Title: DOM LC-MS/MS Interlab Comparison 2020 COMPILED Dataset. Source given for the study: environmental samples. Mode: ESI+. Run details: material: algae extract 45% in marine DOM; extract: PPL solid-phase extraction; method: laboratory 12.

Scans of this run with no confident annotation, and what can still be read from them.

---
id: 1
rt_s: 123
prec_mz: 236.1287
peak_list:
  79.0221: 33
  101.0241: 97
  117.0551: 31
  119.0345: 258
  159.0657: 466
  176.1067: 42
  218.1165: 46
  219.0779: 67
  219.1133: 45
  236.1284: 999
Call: Ion formula probably C13H18NO3+.

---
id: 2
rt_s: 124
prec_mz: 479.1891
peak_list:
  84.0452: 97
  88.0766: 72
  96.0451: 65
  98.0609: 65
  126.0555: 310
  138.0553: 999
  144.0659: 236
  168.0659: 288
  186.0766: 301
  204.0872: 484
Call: [M+H-H2O]+ of C19H32N2O13; probably (NAG)(NAM)-None, CC(=O)NC1C(OC2C(CO)OC(O)C(NC(C)=O)C2OC(C)C(=O)O)OC(CO)C(O)C1O or a near isomer. Class: Organooxygen compounds.
Chance of each structure: (NAG)(NAM)-None, CC(=O)NC1C(OC2C(CO)OC(O)C(NC(C)=O)C2OC(C)C(=O)O)OC(CO)C(O)C1O as [M+H-H2O]+: 0.47 | (NAG)(anNAM)-None, CC(=O)NC1C(OC2C3COC(O3)C(NC(C)=O)C2OC(C)C(=O)O)OC(CO)C(O)C1O as [M+H]+: 0.07 | beta-MurNAc-(1->4)-GlcpNAc, CC(=O)NC1C(O)OC(CO)C(OC2OC(CO)C(O)C(OC(C)C(=O)O)C2NC(C)=O)C1O as [M+H-H2O]+: 0.07 | CC(=O)NC1C(OC(=O)C(C)OC2C(O)C(CO)OC(O)C2NC(C)=O)OC(CO)C(O)C1O as [M+H-H2O]+: 0.03 | not listed: 0.36
Peaks: 204.0872 C8H14NO5+ | 186.0766 C8H12NO4+ | 168.0659 C8H10NO3+ | 144.0659 C6H10NO3+ | 138.0553 C7H8NO2+ | 126.0555 C6H8NO2+ | 98.0609 C5H8NO+ | 96.0451 C5H6NO+ | 88.0766 C4H10NO+ | 84.0452 C4H6NO+

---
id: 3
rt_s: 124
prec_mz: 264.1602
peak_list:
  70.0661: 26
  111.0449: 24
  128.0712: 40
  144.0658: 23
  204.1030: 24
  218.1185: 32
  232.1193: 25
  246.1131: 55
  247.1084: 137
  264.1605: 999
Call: Ion formula probably C15H22NO3+.
Peaks: 264.1605 C15H22NO3+ (precursor) | 218.1185 C13H16NO2+ (C2H6O lost) | 204.1030 C12H14NO2+ (C3H8O lost) | 144.0658 C6H10NO3+ | 128.0712 C6H10NO2+ | 111.0449 C6H7O2+ | 70.0661 C4H8N+

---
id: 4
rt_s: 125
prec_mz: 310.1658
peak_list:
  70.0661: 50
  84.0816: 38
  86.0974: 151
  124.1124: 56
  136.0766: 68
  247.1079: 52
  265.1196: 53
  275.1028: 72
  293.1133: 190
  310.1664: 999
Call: Ion formula probably C16H24NO5+. Another ion of the same compound would help confirm this.
Peaks: 310.1664 C16H24NO5+ (precursor) | 136.0766 C8H10NO+ | 124.1124 C8H14N+ | 86.0974 C5H12N+ | 84.0816 C5H10N+ | 70.0661 C4H8N+

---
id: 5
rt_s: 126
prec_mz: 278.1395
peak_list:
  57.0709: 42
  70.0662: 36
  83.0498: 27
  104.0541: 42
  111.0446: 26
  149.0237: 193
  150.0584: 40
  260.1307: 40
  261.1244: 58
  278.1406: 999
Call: Ion C15H20NO4+, likely [M+H]+ of C15H19NO4; structure open.
Peaks: 278.1406 C15H20NO4+ (precursor) | 260.1307 C15H18NO3+ (H2O lost) | 149.0237 C8H5O3+ | 111.0446 C6H7O2+ | 83.0498 C5H7O+ | 70.0662 C4H8N+ | 57.0709 C4H9+

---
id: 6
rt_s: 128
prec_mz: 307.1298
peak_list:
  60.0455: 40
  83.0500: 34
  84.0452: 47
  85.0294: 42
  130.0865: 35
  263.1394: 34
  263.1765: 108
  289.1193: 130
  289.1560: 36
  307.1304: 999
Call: Ion C15H19N2O5+, likely [M+H]+ of C15H18N2O5; structure open.
Peaks: 307.1304 C15H19N2O5+ (precursor) | 289.1193 C15H17N2O4+ (H2O lost) | 263.1394 C14H19N2O3+ (CO2 lost) | 130.0865 C6H12NO2+ | 85.0294 C4H5O2+ | 84.0452 C4H6NO+ | 83.0500 C5H7O+ | 60.0455 C2H6NO+

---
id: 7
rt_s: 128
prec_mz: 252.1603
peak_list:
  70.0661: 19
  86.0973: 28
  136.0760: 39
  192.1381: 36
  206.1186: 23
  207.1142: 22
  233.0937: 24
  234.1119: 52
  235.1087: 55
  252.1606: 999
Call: Ion formula probably C14H22NO3+.
Peaks: 252.1606 C14H22NO3+ (precursor) | 206.1186 C12H16NO2+ (C2H6O lost) | 136.0760 C8H10NO+ | 86.0973 C5H12N+ | 70.0661 C4H8N+

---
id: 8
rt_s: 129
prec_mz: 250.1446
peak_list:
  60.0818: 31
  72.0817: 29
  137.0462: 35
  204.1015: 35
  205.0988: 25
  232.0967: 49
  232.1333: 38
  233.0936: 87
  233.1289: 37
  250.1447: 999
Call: Ion formula C14H20NO3+; adduct and structure open.
Peaks: 250.1447 C14H20NO3+ (precursor) | 232.1333 C14H18NO2+ (H2O lost) | 72.0817 C4H10N+ | 60.0818 C3H10N+

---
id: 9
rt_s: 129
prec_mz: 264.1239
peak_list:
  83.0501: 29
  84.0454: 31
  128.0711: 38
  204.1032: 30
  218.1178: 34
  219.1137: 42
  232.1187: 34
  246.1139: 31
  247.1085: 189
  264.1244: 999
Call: Ion formula C14H18NO4+; adduct and structure open.
Peaks: 264.1244 C14H18NO4+ (precursor) | 246.1139 C14H16NO3+ (H2O lost) | 218.1178 C13H16NO2+ (CH2O2 lost) | 204.1032 C12H14NO2+ (C2H4O2 lost) | 128.0711 C6H10NO2+ | 84.0454 C4H6NO+ | 83.0501 C5H7O+

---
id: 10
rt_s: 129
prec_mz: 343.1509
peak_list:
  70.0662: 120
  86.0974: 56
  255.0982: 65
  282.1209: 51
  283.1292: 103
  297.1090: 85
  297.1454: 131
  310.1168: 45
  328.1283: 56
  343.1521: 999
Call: Ion C15H23N2O7+, likely [M+H]+ of C15H22N2O7; structure open.
Peaks: 343.1521 C15H23N2O7+ (precursor) | 328.1283 C14H20N2O7+• | 310.1168 C14H18N2O6+• | 297.1454 C14H21N2O5+ (CH2O2 lost) | 297.1090 C13H17N2O6+ (C2H6O lost) | 283.1292 C13H19N2O5+ (C2H4O2 lost) | 255.0982 C11H15N2O5+ (C4H8O2 lost) | 86.0974 C5H12N+ | 70.0662 C4H8N+

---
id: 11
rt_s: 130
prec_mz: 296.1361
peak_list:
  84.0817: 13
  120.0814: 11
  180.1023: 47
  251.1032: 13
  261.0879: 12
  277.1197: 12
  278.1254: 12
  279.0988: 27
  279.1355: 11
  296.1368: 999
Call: Ion formula probably C11H22NO8+. This scan alone may not settle the call.
Peaks: 296.1368 C11H22NO8+ (precursor) | 278.1254 C11H20NO7+ (H2O lost) | 180.1023 C10H14NO2+

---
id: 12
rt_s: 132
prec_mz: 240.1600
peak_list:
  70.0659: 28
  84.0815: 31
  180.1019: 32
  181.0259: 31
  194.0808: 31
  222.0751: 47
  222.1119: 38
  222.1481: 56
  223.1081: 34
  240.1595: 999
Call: Ion formula probably C13H22NO3+.
Chance of each structure for C13H21NO3 [M+H]+: isoetharine, CCC(NC(C)C)C(O)c1ccc(O)c(O)c1: 0.10 | CC(NC(C)CO)=C1C(=O)CC(C)(C)CC1=O: 0.03 | not listed: 0.87
Peaks: 240.1595 C13H22NO3+ (precursor) | 180.1019 C10H14NO2+ (C3H8O lost) | 84.0815 C5H10N+ | 70.0659 C4H8N+

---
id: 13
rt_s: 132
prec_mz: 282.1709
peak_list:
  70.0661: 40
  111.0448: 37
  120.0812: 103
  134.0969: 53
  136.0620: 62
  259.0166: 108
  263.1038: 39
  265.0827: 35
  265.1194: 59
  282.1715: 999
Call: Ion formula C15H24NO4+; adduct and structure open.

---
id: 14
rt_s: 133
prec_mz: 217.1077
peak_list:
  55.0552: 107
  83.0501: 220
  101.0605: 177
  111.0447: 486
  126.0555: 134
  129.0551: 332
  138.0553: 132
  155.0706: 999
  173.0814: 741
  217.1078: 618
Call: Tentatively Lactone G (AA-DEG), O=C1CCCCC(=O)OCCOCCO1 or a related isomer (C10H16O5, [M+H]+).
Chance of each structure for C10H16O5 [M+H]+: Lactone G (AA-DEG), O=C1CCCCC(=O)OCCOCCO1: 0.40 | not listed: 0.60
Peaks: 217.1078 C10H17O5+ (precursor) | 173.0814 C8H13O4+ (C2H4O lost) | 155.0706 C8H11O3+ (C2H6O2 lost) | 129.0551 C6H9O3+ (C4H8O2 lost) | 111.0447 C6H7O2+ | 101.0605 C5H9O2+ | 83.0501 C5H7O+ | 55.0552 C4H7+

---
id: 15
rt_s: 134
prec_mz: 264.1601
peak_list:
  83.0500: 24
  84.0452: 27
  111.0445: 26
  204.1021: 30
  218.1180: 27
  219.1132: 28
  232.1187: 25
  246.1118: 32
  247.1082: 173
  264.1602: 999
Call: Ion formula probably C15H22NO3+.

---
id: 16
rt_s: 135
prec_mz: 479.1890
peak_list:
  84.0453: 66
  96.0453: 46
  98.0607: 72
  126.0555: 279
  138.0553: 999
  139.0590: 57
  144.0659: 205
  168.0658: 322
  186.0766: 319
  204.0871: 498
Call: [M+H-H2O]+ of C19H32N2O13; probably (NAG)(NAM)-None, CC(=O)NC1C(OC2C(CO)OC(O)C(NC(C)=O)C2OC(C)C(=O)O)OC(CO)C(O)C1O or a near isomer. Class: Organooxygen compounds.
Chance of each structure: (NAG)(NAM)-None, CC(=O)NC1C(OC2C(CO)OC(O)C(NC(C)=O)C2OC(C)C(=O)O)OC(CO)C(O)C1O as [M+H-H2O]+: 0.48 | (NAG)(anNAM)-None, CC(=O)NC1C(OC2C3COC(O3)C(NC(C)=O)C2OC(C)C(=O)O)OC(CO)C(O)C1O as [M+H]+: 0.07 | beta-MurNAc-(1->4)-GlcpNAc, CC(=O)NC1C(O)OC(CO)C(OC2OC(CO)C(O)C(OC(C)C(=O)O)C2NC(C)=O)C1O as [M+H-H2O]+: 0.07 | CC(=O)NC1C(OC(=O)C(C)OC2C(O)C(CO)OC(O)C2NC(C)=O)OC(CO)C(O)C1O as [M+H-H2O]+: 0.03 | not listed: 0.35
Peaks: 204.0871 C8H14NO5+ | 186.0766 C8H12NO4+ | 168.0658 C8H10NO3+ | 144.0659 C6H10NO3+ | 138.0553 C7H8NO2+ | 126.0555 C6H8NO2+ | 98.0607 C5H8NO+ | 96.0453 C5H6NO+ | 84.0453 C4H6NO+

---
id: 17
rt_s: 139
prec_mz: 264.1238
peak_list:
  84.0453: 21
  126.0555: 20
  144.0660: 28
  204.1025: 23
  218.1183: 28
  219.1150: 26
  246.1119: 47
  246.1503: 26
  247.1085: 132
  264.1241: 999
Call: Ion formula C14H18NO4+; adduct and structure open.

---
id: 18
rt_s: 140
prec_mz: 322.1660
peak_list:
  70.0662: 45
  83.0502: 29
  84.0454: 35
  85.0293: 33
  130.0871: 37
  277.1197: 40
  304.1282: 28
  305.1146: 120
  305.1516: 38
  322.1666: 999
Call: Ion formula probably C17H24NO5+. The call may need more than this one scan.
Peaks: 322.1666 C17H24NO5+ (precursor) | 130.0871 C6H12NO2+ | 85.0293 C4H5O2+ | 84.0454 C4H6NO+ | 83.0502 C5H7O+ | 70.0662 C4H8N+

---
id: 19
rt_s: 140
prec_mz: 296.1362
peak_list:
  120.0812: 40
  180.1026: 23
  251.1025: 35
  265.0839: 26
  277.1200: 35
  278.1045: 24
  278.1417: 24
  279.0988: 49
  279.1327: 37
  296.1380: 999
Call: Ion formula probably C12H18N5O4+.
Peaks: 296.1380 C12H18N5O4+ (precursor) | 279.1327 C12H17N5O3+• | 277.1200 C12H15N5O3+• | 251.1025 C10H13N5O3+• | 180.1026 C10H14NO2+ | 120.0812 C8H10N+

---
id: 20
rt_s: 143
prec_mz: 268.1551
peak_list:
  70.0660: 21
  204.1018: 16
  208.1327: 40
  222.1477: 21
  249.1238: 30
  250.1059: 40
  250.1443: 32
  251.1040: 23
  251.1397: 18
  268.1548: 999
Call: Ion formula probably C14H22NO4+.
Peaks: 268.1548 C14H22NO4+ (precursor) | 250.1443 C14H20NO3+ (H2O lost) | 70.0660 C4H8N+

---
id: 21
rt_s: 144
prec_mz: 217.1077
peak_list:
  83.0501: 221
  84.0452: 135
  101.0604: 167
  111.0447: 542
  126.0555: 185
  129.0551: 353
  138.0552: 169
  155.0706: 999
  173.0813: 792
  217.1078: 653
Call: Tentatively Lactone G (AA-DEG), O=C1CCCCC(=O)OCCOCCO1 or a related isomer (C10H16O5, [M+H]+).
Chance of each structure for C10H16O5 [M+H]+: Lactone G (AA-DEG), O=C1CCCCC(=O)OCCOCCO1: 0.40 | not listed: 0.60
Peaks: 217.1078 C10H17O5+ (precursor) | 173.0813 C8H13O4+ (C2H4O lost) | 155.0706 C8H11O3+ (C2H6O2 lost) | 129.0551 C6H9O3+ (C4H8O2 lost) | 111.0447 C6H7O2+ | 101.0604 C5H9O2+ | 83.0501 C5H7O+

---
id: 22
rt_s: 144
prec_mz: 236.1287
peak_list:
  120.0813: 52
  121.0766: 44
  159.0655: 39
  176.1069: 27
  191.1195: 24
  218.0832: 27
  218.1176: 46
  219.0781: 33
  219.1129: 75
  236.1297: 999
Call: Ion formula C13H18NO3+; adduct and structure open.
Peaks: 236.1297 C13H18NO3+ (precursor) | 218.1176 C13H16NO2+ (H2O lost) | 120.0813 C8H10N+

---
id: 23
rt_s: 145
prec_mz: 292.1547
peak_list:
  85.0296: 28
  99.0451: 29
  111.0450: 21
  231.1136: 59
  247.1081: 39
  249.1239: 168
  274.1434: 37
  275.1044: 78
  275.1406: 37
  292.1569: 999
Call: Ion formula C16H22NO4+; adduct and structure open. This scan alone may not settle the call.

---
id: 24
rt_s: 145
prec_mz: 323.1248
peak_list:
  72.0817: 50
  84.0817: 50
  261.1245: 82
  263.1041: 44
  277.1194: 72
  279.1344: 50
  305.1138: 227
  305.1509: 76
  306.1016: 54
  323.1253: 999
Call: Ion formula probably C15H19N2O6+.
Chance of each structure for C15H18N2O6 [M+H]+: Dietziamide B, CC=C1NC(=O)C(C(C2=C(O)C(=CC)NC2=O)C(O)CO)=C1O: 0.11 | O=C(O)C1=NC(C(=O)O)CC(C=CN2CCCCC2C(=O)O)=C1 (in silico): 0.04 | not listed: 0.85
Peaks: 323.1253 C15H19N2O6+ (precursor) | 305.1138 C15H17N2O5+ (H2O lost) | 279.1344 C14H19N2O4+ (CO2 lost) | 277.1194 C14H17N2O4+ (CH2O2 lost) | 263.1041 C13H15N2O4+ (C2H4O2 lost) | 261.1245 C14H17N2O3+ (CH2O3 lost) | 84.0817 C5H10N+ | 72.0817 C4H10N+

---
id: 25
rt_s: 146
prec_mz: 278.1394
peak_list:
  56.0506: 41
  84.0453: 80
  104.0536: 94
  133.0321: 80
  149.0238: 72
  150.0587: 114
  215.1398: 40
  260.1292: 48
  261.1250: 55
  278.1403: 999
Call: Ion formula probably C15H20NO4+.
Peaks: 278.1403 C15H20NO4+ (precursor) | 260.1292 C15H18NO3+ (H2O lost) | 149.0238 C8H5O3+ | 84.0453 C4H6NO+ | 56.0506 C3H6N+

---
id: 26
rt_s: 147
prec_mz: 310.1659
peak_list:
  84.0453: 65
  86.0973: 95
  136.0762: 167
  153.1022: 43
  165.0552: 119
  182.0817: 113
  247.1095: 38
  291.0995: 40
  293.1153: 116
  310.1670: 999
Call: Ion formula probably C16H24NO5+.
Peaks: 310.1670 C16H24NO5+ (precursor) | 182.0817 C9H12NO3+ | 165.0552 C9H9O3+ | 136.0762 C8H10NO+ | 86.0973 C5H12N+ | 84.0453 C4H6NO+

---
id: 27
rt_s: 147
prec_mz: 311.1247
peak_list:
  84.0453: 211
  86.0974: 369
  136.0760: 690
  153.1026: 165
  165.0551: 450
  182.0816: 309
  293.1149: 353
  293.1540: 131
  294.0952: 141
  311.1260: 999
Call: Tentatively Glutamyltyrosine, NC(CCC(=O)NC(Cc1ccc(O)cc1)C(=O)O)C(=O)O or a related isomer (C14H18N2O6, [M+H]+). Class: Carboxylic acids and derivatives.
Chance of each structure for C14H18N2O6 [M+H]+: NC(=O)CCC(NC(Cc1ccc(O)cc1)C(=O)O)C(=O)O: 0.21 | Glutamyltyrosine, NC(CCC(=O)NC(Cc1ccc(O)cc1)C(=O)O)C(=O)O: 0.15 | not listed: 0.64
Peaks: 311.1260 C14H19N2O6+ (precursor) | 293.1149 C14H17N2O5+ (H2O lost) | 182.0816 C9H12NO3+ | 165.0551 C9H9O3+ | 153.1026 C8H13N2O+ | 136.0760 C8H10NO+ | 86.0974 C5H12N+ | 84.0453 C4H6NO+

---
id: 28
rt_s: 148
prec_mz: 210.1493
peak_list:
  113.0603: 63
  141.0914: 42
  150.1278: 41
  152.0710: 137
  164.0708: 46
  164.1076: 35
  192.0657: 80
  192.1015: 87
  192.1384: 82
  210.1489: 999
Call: Ion C12H20NO2+, likely [M+H]+ of C12H19NO2; structure open.
Peaks: 210.1489 C12H20NO2+ (precursor) | 192.1384 C12H18NO+ (H2O lost) | 164.1076 C10H14NO+ (C2H6O lost) | 152.0710 C8H10NO2+ (C4H10 lost) | 150.1278 C10H16N+ (C2H4O2 lost) | 141.0914 C8H13O2+ (C4H7N lost) | 113.0603 C6H9O2+ (C6H11N lost)

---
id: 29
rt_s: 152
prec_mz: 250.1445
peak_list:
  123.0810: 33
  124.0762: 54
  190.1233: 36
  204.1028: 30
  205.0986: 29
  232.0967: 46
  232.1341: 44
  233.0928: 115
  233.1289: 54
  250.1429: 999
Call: Mass differences fit H2O to 232.1341, C2H6O to 204.1028, C2H4O2 to 190.1233. No formula scored well. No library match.

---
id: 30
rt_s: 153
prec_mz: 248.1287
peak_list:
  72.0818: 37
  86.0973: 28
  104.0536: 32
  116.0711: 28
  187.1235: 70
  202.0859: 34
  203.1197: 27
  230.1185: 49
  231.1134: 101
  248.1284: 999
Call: Ion formula probably C14H18NO3+.
Peaks: 248.1284 C14H18NO3+ (precursor) | 230.1185 C14H16NO2+ (H2O lost) | 116.0711 C5H10NO2+ | 86.0973 C5H12N+ | 72.0818 C4H10N+

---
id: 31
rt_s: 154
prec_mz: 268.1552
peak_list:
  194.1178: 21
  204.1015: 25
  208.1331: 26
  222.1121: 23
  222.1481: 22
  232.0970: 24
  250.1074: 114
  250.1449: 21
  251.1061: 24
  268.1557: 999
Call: Ion formula probably C14H22NO4+. This scan alone may not settle the call.

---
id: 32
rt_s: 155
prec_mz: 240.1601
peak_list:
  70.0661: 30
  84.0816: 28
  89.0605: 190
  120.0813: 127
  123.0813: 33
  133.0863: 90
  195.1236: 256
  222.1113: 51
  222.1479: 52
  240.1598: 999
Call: Ion C13H22NO3+, likely [M+H]+ of C13H21NO3; structure open.
Peaks: 240.1598 C13H22NO3+ (precursor) | 120.0813 C8H10N+ | 84.0816 C5H10N+ | 70.0661 C4H8N+

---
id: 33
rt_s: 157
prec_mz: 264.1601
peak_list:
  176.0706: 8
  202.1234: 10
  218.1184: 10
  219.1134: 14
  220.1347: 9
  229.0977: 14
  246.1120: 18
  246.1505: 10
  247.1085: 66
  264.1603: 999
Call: Ion formula C15H22NO3+; adduct and structure open. This scan alone may not settle the call.

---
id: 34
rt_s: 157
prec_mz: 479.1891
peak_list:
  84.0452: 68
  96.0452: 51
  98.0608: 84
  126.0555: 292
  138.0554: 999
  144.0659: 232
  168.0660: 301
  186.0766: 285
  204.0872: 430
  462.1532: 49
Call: [M+H-H2O]+ of C19H32N2O13; probably (NAG)(NAM)-None, CC(=O)NC1C(OC2C(CO)OC(O)C(NC(C)=O)C2OC(C)C(=O)O)OC(CO)C(O)C1O or a near isomer. Class: Organooxygen compounds.
Chance of each structure: (NAG)(NAM)-None, CC(=O)NC1C(OC2C(CO)OC(O)C(NC(C)=O)C2OC(C)C(=O)O)OC(CO)C(O)C1O as [M+H-H2O]+: 0.48 | (NAG)(anNAM)-None, CC(=O)NC1C(OC2C3COC(O3)C(NC(C)=O)C2OC(C)C(=O)O)OC(CO)C(O)C1O as [M+H]+: 0.07 | beta-MurNAc-(1->4)-GlcpNAc, CC(=O)NC1C(O)OC(CO)C(OC2OC(CO)C(O)C(OC(C)C(=O)O)C2NC(C)=O)C1O as [M+H-H2O]+: 0.07 | CC(=O)NC1C(OC(=O)C(C)OC2C(O)C(CO)OC(O)C2NC(C)=O)OC(CO)C(O)C1O as [M+H-H2O]+: 0.03 | not listed: 0.35
Peaks: 204.0872 C8H14NO5+ | 186.0766 C8H12NO4+ | 168.0660 C8H10NO3+ | 144.0659 C6H10NO3+ | 138.0554 C7H8NO2+ | 126.0555 C6H8NO2+ | 98.0608 C5H8NO+ | 96.0452 C5H6NO+ | 84.0452 C4H6NO+
